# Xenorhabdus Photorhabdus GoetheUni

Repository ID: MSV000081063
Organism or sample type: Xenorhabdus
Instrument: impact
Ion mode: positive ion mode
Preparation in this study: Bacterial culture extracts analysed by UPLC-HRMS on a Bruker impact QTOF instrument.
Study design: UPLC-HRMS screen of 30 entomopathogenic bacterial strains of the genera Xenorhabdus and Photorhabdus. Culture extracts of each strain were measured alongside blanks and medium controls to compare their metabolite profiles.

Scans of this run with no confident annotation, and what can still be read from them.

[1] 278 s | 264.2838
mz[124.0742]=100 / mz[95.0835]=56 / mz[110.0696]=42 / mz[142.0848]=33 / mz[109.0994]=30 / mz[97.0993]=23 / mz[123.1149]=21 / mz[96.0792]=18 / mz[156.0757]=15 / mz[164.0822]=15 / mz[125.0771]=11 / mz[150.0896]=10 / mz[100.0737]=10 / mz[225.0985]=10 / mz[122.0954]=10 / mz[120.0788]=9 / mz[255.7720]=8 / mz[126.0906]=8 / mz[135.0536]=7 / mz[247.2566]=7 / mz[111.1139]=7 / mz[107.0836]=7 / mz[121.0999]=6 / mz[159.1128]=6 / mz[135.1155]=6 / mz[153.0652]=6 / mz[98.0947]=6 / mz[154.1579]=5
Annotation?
Formula: undetermined. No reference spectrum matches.

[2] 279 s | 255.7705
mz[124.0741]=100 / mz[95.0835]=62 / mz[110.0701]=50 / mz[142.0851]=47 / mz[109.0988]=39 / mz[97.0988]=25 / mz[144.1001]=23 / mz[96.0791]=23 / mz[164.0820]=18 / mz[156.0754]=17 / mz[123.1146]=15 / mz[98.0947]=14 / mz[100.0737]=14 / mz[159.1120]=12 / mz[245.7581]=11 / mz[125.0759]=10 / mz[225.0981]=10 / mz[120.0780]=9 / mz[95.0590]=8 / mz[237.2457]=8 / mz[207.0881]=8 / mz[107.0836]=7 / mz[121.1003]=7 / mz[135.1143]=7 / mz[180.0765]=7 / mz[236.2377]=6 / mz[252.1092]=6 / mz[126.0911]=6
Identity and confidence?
Formula: undetermined. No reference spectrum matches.

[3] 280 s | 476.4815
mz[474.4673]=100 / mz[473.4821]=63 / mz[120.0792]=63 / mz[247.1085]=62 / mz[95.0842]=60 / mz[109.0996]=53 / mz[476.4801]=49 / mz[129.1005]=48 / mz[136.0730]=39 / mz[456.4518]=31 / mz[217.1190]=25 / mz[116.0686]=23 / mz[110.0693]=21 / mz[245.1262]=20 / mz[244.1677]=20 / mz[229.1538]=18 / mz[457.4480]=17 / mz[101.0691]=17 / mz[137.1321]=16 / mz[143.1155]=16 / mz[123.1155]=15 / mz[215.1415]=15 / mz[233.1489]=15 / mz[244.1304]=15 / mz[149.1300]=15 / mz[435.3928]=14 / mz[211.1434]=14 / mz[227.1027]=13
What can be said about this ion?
By mass alone: 137.1321 C10H17+, 116.0686 C5H10NO2+, 101.0691 C4H9N2O+. Formula: undetermined. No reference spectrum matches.
